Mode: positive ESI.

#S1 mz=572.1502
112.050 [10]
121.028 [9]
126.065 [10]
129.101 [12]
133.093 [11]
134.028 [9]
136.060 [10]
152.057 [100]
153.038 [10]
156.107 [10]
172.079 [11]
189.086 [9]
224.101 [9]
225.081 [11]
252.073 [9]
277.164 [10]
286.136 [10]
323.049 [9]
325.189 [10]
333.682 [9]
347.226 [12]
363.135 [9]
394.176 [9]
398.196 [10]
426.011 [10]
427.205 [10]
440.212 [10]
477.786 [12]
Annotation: Ion formula probably C20H27N7O11P+. A better scan would help confirm this. Confidence 0.75. RT = 2.5 min.
Ranked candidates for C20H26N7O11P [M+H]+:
  Cc1cn(C2CC(OP(=O)(O)OCC3OC(n4cnc5c(=O)[nH]c(N)nc54)CC3O)C(CO)O2)c(=O)[nH]c1=O, p=0.24
  Cc1cn(C2CC(CO)C(OP(=O)(O)OCC3OC(n4cnc5c(=O)[nH]c(N)nc54)CC3O)O2)c(=O)[nH]c1=O, p=0.04
  Cc1c2n(c(=O)[nH]c1=O)COC(CO)(COP(=O)(O)OC1CC(n3cnc4c(=O)[nH]c(N)nc43)OC1CO)C2, p=0.03
  other, p=0.69
Annotated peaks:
  112.050: C4H6N3O+
  126.065: C5H8N3O+
  136.060: C4H10NO4+
  152.057: C5H6N5O+

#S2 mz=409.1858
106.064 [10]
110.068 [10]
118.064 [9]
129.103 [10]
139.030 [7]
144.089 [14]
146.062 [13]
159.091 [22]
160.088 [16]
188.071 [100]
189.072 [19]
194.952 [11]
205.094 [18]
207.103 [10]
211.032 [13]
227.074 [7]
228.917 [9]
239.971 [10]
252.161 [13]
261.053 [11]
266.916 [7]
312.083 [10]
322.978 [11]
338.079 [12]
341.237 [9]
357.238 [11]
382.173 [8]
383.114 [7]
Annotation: Ion formula probably C22H25N4O4+. Confidence 0.63. RT = 1.6 min.
Annotated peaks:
  129.103: C6H13N2O+
  159.091: C10H11N2+
  160.088: C11H12O+•
  188.071: C11H10NO2+
  205.094: C6H13N4O4+
  207.103: C12H15O3+
  252.161: C17H20N2+•
  382.173: C21H24N3O4+ (loss of HCN)

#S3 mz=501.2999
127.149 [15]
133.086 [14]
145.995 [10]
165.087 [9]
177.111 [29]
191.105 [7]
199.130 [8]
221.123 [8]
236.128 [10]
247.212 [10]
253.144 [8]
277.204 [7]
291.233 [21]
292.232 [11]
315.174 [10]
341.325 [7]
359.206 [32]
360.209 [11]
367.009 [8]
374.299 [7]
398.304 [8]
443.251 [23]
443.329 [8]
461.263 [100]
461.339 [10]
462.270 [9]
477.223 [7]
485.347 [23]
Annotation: Fragments with one fitting formula: 133.086 C6H13O3+, 127.149 C9H19+. RT = 6.8 min

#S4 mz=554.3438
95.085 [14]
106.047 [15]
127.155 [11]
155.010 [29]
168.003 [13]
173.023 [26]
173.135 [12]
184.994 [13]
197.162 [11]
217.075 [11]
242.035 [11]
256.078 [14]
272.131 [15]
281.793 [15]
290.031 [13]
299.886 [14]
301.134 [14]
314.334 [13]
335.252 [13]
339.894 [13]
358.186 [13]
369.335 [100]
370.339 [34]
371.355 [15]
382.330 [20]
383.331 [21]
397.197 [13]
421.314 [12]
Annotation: Ion formula probably C26H53NO9P+. RT = 7.4 min

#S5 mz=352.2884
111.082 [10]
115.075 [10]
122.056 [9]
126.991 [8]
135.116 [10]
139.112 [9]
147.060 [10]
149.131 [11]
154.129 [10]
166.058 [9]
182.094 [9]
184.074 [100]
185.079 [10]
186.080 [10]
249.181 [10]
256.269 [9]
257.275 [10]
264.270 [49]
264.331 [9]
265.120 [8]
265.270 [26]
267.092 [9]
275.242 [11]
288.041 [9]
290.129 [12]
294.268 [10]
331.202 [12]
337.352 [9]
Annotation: Fragments with one fitting formula: 139.112 C9H15O+, 135.116 C10H15+. RT = 6.1 min

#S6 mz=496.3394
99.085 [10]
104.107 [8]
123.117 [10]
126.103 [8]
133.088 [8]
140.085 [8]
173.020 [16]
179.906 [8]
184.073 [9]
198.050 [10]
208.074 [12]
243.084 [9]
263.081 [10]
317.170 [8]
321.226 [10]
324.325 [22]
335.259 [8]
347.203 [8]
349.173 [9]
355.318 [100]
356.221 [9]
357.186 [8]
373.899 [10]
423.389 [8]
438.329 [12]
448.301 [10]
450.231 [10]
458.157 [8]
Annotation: Ion formula probably C24H51NO7P+. A better scan would help confirm this. RT = 7.1 min

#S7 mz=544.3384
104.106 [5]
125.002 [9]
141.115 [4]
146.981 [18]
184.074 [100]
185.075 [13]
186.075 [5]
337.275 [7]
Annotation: Likely formula C28H50NO7P ([M+H]+, ion C28H51NO7P+). Class: Glycerophospholipids. Confidence 0.88. RT = 6.0 min.
Annotated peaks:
  184.074: C5H15NO4P+
  186.075: C8H12NO4+
  337.275: C21H37O3+

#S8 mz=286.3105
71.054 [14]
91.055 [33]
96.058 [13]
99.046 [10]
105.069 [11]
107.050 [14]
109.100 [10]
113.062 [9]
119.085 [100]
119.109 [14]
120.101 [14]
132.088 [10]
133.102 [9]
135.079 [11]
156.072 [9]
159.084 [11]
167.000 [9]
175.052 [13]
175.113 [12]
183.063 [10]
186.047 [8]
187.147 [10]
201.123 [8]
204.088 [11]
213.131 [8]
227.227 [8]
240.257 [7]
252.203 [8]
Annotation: Ion formula probably C18H40NO+. RT = 7.3 min

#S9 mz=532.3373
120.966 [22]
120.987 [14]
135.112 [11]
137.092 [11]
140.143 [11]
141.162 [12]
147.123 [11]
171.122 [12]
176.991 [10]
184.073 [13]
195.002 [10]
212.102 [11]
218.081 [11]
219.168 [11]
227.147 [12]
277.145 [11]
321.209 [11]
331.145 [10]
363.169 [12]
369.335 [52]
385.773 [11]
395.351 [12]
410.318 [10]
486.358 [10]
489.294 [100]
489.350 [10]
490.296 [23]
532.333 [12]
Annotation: Probably LPE 20:0, C25H52NO7P, as [M+Na]+. Confidence 0.75. RT = 7.4 min.
Annotated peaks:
  140.143: C9H18N+
  195.002: C3H9NaO6P+
  277.145: C16H21O4+
  369.335: C23H45O3+
  395.351: C23H48NaO3+
  489.294: C23H47NaO7P+ (loss of C2H5N)
  532.333: C25H52NNaO7P+ (precursor)

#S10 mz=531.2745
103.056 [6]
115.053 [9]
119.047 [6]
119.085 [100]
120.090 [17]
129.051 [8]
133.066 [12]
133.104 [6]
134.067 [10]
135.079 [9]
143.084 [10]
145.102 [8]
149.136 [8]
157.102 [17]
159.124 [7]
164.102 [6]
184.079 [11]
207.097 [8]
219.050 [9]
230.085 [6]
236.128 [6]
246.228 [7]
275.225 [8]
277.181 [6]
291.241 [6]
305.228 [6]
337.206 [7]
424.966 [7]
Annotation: Fragments with one fitting formula: 157.102 C12H13+, 119.085 C9H11+. RT = 7.9 min

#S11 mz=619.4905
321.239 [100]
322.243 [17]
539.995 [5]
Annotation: Ion formula probably C36H68NaO6+. Confidence 0.82. RT = 7.1 min.
Annotated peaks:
  321.239: C18H34NaO3+

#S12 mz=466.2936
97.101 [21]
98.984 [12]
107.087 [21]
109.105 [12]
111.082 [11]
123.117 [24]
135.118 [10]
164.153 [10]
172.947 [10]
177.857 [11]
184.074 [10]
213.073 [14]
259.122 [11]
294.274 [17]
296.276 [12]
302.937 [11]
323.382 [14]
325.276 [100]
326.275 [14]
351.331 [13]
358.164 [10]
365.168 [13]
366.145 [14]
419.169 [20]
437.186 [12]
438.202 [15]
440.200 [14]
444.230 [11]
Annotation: Ion formula probably C22H45NO7P+. RT = 6.0 min

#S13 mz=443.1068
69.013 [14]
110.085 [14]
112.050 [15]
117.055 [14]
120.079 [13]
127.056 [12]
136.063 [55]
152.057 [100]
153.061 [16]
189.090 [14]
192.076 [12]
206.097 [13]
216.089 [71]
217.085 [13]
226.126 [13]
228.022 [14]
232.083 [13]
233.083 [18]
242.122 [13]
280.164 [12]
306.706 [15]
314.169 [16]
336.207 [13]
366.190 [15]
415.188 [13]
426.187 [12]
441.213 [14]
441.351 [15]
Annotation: Fragments with one fitting formula: 117.055 C5H9O3+, 112.050 C4H6N3O+. RT = 2.5 min

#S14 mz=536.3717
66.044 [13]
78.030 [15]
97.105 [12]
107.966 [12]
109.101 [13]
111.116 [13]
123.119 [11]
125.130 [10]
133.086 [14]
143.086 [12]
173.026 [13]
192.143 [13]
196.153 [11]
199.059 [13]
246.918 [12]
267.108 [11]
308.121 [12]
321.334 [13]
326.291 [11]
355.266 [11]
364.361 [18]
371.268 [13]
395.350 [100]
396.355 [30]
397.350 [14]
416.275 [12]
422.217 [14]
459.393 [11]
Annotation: Ion formula probably C27H55NO7P+. RT = 7.6 min

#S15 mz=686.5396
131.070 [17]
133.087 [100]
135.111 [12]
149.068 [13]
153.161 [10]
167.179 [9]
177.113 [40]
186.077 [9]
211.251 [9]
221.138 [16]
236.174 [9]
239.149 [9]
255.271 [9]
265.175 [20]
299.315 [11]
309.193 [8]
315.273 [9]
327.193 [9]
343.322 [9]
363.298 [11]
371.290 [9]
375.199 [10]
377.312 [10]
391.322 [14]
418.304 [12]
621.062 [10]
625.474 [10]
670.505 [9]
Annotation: Ion formula probably C35H76NO11+. Confidence 0.58. RT = 8.0 min.
Ranked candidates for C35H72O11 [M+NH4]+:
  CCCCCCCCCCCCCCCOCCOCCOCCOCCOCCOCCOCCOCCOCCOCCO, p=0.14
  other, p=0.86
Annotated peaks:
  131.070: C6H11O3+
  133.087: C6H13O3+
  167.179: C12H23+
  186.077: C8H12NO4+
  221.138: C10H21O5+
  239.149: C10H23O6+
  375.199: C18H31O8+
  670.505: C34H72NO11+ (loss of CH4)

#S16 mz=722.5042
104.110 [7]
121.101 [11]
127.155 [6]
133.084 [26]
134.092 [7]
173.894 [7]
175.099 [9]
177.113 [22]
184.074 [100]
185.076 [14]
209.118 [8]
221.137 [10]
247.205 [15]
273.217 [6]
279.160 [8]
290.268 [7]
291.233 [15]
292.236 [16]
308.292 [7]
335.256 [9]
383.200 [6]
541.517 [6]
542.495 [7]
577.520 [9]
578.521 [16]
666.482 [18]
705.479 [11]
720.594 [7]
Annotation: Mass differences fit NH3 to 705.479. Fragments with one fitting formula: 121.101 C9H13+. RT = 6.7 min

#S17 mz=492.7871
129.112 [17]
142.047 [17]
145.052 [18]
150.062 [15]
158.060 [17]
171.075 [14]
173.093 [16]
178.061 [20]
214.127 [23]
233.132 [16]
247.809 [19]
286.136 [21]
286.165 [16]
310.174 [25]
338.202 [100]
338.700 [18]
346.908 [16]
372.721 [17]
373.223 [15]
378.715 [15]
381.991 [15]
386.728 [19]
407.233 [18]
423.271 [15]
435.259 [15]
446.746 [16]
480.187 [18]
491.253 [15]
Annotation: Mass differences fit C2H6O to 446.746. Fragments with one fitting formula: 129.112 C5H13N4+. RT = 2.9 min

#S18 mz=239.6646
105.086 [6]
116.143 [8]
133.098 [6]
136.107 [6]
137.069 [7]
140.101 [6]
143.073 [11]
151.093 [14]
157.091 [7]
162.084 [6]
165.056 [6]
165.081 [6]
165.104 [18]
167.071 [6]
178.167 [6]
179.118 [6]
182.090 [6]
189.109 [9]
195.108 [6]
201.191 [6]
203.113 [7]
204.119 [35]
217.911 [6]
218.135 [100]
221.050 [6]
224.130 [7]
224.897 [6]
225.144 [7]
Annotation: No confident match or formula. RT = 6.8 min

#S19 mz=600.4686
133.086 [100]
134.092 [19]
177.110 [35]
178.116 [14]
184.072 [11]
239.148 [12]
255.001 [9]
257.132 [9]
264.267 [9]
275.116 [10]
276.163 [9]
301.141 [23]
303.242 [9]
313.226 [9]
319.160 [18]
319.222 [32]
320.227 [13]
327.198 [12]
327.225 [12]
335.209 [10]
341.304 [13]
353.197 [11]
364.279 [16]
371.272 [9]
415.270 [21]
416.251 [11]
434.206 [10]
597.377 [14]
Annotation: [M+NH4]+ of C30H62O10; a weak lead is Polidocanol, CCCCCCCCCCCCOCCOCCOCCOCCOCCOCCOCCOCCOCCO or something close to it. RT = 6.7 min

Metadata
Species named by the depositors: Pseudomonas aeruginosa group
MS platform: maXis
Run details: material: sputum culture in artificial CF medium; setting: pH 5; health: cystic fibrosis
Project: WinCF pH Experiments
